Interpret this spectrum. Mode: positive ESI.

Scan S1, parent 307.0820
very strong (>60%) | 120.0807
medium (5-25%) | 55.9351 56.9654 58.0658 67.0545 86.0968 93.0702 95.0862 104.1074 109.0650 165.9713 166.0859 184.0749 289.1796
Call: Fragments with one fitting formula: 104.1074 C5H14NO+, 95.0862 C7H11+, 93.0702 C7H9+, 86.0968 C5H12N+, 67.0545 C5H7+, 58.0658 C3H8N+. Eluted at 4.2 min.

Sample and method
Species: Papio
Mass spectrometer: Q Exactive
Preparation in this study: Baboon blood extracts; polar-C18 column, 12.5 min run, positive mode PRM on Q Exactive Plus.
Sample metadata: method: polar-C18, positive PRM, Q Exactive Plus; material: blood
Title: Massive UTEP BB Pos PRM 04192019
